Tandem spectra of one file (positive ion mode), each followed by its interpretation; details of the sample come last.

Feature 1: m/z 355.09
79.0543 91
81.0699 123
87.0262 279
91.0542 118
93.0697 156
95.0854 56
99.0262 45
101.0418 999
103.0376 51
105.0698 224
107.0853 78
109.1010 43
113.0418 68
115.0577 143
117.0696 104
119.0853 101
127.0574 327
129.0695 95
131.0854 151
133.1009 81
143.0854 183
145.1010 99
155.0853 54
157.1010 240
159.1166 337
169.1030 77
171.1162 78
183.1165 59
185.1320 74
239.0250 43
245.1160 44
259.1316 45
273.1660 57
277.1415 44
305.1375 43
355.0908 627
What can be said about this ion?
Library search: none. No confident formula. Small ions: 155.0853 C12H11+, 143.0854 C11H11+, 133.1009 C10H13+, 131.0854 C10H11+, 129.0695 C10H9+, 119.0853 C9H11+, 117.0696 C9H9+, 107.0853 C8H11+, 105.0698 C8H9+, 95.0854 C7H11+, 93.0697 C7H9+, 91.0542 C7H7+, 81.0699 C6H9+, 79.0543 C6H7+. Elutes at 7.9 min.

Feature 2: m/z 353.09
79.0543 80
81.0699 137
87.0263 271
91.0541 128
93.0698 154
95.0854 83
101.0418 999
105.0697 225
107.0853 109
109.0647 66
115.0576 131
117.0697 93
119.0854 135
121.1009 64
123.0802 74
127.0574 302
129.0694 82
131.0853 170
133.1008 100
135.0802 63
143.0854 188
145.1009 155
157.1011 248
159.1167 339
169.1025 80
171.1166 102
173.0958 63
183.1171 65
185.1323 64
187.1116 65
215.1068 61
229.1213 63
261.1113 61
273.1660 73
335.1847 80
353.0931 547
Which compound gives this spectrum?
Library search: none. No confident formula. Small ions: 171.1166 C13H15+, 159.1167 C12H15+, 157.1011 C12H13+, 143.0854 C11H11+, 135.0802 C9H11O+, 133.1008 C10H13+, 131.0853 C10H11+, 129.0694 C10H9+, 123.0802 C8H11O+, 121.1009 C9H13+, 119.0854 C9H11+, 117.0697 C9H9+, 109.0647 C7H9O+, 107.0853 C8H11+, 105.0697 C8H9+, 95.0854 C7H11+, 93.0698 C7H9+, 91.0541 C7H7+, 81.0699 C6H9+, 79.0543 C6H7+. Elutes at 7.9 min.

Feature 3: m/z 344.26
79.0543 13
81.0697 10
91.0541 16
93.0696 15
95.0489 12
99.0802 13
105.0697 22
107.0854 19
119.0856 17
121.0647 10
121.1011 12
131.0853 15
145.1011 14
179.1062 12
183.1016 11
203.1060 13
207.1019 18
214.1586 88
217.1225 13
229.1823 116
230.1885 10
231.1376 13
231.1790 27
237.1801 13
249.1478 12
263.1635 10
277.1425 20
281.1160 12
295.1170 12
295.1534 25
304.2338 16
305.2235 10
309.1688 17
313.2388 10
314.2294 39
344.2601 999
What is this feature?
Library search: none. No confident formula. Small ions: 131.0853 C10H11+, 121.1011 C9H13+, 121.0647 C8H9O+, 119.0856 C9H11+, 107.0854 C8H11+, 105.0697 C8H9+, 99.0802 C6H11O+, 95.0489 C6H7O+, 93.0696 C7H9+, 91.0541 C7H7+, 81.0697 C6H9+, 79.0543 C6H7+. Elutes at 7.9 min.

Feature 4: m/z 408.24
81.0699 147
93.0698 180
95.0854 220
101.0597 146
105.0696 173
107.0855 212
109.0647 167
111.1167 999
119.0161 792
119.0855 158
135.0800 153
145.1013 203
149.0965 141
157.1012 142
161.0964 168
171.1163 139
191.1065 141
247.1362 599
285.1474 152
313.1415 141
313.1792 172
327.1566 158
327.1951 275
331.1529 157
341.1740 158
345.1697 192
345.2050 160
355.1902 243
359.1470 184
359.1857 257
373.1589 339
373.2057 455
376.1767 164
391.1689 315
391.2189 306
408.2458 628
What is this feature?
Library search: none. No confident formula. Small ions: 171.1163 C13H15+, 157.1012 C12H13+, 135.0800 C9H11O+, 119.0855 C9H11+, 111.1167 C8H15+, 109.0647 C7H9O+, 107.0855 C8H11+, 105.0696 C8H9+, 101.0597 C5H9O2+, 95.0854 C7H11+, 93.0698 C7H9+, 81.0699 C6H9+. Elutes at 8.0 min.

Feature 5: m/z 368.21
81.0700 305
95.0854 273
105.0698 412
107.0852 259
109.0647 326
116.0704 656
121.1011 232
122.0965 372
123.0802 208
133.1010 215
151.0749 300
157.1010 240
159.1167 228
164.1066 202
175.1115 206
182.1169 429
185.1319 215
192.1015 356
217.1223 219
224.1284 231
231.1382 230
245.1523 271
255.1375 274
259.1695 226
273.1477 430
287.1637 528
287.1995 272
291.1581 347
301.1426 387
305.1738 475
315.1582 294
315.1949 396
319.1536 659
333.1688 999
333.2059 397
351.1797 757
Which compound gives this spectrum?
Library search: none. No confident formula. Small ions: 164.1066 C10H14NO+, 159.1167 C12H15+, 157.1010 C12H13+, 133.1010 C10H13+, 123.0802 C8H11O+, 122.0965 C8H12N+, 121.1011 C9H13+, 116.0704 C5H10NO2+, 109.0647 C7H9O+, 107.0852 C8H11+, 105.0698 C8H9+, 95.0854 C7H11+, 81.0700 C6H9+. Elutes at 8.0 min.

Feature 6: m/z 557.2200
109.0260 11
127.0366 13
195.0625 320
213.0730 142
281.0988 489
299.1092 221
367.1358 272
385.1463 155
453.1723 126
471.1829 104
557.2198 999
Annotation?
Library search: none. No confident formula. Elutes at 8.0 min.

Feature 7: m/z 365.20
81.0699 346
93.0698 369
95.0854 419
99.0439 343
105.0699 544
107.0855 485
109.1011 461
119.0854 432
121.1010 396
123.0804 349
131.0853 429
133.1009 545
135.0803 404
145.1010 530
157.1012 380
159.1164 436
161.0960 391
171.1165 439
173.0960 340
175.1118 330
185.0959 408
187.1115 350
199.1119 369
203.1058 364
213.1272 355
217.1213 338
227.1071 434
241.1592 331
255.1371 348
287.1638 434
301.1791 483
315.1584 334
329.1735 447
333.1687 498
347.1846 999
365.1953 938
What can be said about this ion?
Probably not a sample metabolite as such: calcium adduct ion, CaC16H36NO3Cl+. Elutes at 8.0 min.

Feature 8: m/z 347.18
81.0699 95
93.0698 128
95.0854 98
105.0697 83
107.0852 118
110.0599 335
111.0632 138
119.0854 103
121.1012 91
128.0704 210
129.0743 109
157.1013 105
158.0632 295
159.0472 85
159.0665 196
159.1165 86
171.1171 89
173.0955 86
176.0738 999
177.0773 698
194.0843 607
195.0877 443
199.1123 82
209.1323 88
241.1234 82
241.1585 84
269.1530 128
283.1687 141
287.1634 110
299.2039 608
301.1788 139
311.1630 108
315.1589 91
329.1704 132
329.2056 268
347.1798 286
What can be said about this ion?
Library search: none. No confident formula. Small ions: 171.1171 C13H15+, 159.1165 C12H15+, 157.1013 C12H13+, 128.0704 C6H10NO2+, 121.1012 C9H13+, 119.0854 C9H11+, 110.0599 C6H8NO+, 107.0852 C8H11+, 105.0697 C8H9+, 95.0854 C7H11+, 93.0698 C7H9+, 81.0699 C6H9+. Elutes at 8.1 min.

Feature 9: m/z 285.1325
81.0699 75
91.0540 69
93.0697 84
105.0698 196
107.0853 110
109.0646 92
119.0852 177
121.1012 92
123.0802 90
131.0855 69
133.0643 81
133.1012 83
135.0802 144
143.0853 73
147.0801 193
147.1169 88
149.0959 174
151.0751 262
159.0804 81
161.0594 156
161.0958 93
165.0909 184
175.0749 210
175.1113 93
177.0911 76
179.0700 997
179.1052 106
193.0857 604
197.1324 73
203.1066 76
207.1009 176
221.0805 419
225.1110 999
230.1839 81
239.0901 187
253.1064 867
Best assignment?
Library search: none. No confident formula. Small ions: 165.0909 C10H13O2+, 151.0751 C9H11O2+, 149.0959 C10H13O+, 147.1169 C11H15+, 143.0853 C11H11+, 135.0802 C9H11O+, 133.1012 C10H13+, 131.0855 C10H11+, 123.0802 C8H11O+, 121.1012 C9H13+, 119.0852 C9H11+, 109.0646 C7H9O+, 107.0853 C8H11+, 105.0698 C8H9+, 93.0697 C7H9+, 91.0540 C7H7+, 81.0699 C6H9+. Elutes at 8.1 min.

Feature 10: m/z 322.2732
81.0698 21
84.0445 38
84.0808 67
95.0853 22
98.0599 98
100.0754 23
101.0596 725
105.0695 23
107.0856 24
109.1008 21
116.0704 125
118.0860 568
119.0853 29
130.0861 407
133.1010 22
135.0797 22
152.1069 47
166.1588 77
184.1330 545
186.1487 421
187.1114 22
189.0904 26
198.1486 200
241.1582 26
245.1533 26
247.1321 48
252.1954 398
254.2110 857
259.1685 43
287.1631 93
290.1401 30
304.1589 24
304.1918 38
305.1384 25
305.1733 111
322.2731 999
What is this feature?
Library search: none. No confident formula. Small ions: 166.1588 C11H20N+, 152.1069 C9H14NO+, 130.0861 C6H12NO2+, 118.0860 C5H12NO2+, 116.0704 C5H10NO2+, 101.0596 C5H9O2+, 98.0599 C5H8NO+, 84.0808 C5H10N+. Elutes at 8.1 min.

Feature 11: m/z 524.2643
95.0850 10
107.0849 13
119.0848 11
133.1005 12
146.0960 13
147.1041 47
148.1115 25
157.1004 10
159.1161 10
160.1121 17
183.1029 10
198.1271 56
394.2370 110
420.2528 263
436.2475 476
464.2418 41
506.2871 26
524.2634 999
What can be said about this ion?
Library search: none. No confident formula. Small ions: 148.1115 C10H14N+. Elutes at 8.1 min.

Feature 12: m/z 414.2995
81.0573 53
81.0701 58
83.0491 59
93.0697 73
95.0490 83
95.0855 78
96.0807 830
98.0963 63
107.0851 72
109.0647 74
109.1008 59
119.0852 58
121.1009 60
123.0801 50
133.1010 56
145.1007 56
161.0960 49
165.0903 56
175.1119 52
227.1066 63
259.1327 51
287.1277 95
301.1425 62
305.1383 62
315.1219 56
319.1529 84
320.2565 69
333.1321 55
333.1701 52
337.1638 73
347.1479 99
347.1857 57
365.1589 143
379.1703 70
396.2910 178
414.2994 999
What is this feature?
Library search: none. No confident formula. Small ions: 133.1010 C10H13+, 123.0801 C8H11O+, 121.1009 C9H13+, 119.0852 C9H11+, 109.1008 C8H13+, 109.0647 C7H9O+, 107.0851 C8H11+, 98.0963 C6H12N+, 96.0807 C6H10N+, 95.0855 C7H11+, 95.0490 C6H7O+, 93.0697 C7H9+, 83.0491 C5H7O+, 81.0701 C6H9+. Elutes at 8.1 min.

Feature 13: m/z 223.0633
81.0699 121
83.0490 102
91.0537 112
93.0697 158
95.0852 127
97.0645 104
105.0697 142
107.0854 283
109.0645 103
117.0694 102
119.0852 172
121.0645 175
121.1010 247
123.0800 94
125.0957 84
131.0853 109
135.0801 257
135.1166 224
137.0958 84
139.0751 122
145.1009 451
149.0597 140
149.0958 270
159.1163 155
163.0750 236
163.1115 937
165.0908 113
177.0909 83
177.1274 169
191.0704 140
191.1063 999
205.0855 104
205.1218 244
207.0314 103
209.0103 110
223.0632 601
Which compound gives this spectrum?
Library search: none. No confident formula. Small ions: 135.0801 C9H11O+, 131.0853 C10H11+, 125.0957 C8H13O+, 121.0645 C8H9O+, 119.0852 C9H11+, 117.0694 C9H9+, 109.0645 C7H9O+, 107.0854 C8H11+, 105.0697 C8H9+, 97.0645 C6H9O+, 95.0852 C7H11+, 93.0697 C7H9+, 91.0537 C7H7+, 83.0490 C5H7O+, 81.0699 C6H9+. Elutes at 8.1 min.

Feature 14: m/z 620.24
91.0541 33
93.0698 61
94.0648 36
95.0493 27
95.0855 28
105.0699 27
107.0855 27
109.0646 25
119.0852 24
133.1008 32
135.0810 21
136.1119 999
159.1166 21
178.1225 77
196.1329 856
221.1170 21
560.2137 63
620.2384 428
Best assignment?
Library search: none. No confident formula. Small ions: 136.1119 C9H14N+, 93.0698 C7H9+. Elutes at 8.1 min.

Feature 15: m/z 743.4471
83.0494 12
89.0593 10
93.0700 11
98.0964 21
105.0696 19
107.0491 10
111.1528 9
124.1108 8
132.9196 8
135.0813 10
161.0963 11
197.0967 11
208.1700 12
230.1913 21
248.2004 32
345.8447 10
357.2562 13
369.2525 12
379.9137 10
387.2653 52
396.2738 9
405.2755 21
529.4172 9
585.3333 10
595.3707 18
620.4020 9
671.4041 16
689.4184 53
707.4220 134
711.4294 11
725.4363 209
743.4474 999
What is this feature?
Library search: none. No confident formula. Small ions: 105.0696 C8H9+, 98.0964 C6H12N+, 93.0700 C7H9+, 83.0494 C5H7O+. Elutes at 8.2 min.

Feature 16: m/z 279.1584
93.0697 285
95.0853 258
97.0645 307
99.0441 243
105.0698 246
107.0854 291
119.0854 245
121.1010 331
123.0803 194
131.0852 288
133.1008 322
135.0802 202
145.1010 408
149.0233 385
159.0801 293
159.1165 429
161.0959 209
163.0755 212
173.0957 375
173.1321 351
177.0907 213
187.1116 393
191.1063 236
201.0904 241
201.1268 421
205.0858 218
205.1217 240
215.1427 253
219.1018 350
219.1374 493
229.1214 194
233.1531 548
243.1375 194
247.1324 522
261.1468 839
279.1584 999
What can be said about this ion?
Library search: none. No confident formula. Small ions: 173.1321 C13H17+, 159.1165 C12H15+, 135.0802 C9H11O+, 133.1008 C10H13+, 131.0852 C10H11+, 123.0803 C8H11O+, 121.1010 C9H13+, 119.0854 C9H11+, 107.0854 C8H11+, 105.0698 C8H9+, 99.0441 C5H7O2+, 97.0645 C6H9O+, 95.0853 C7H11+, 93.0697 C7H9+. Elutes at 8.2 min.
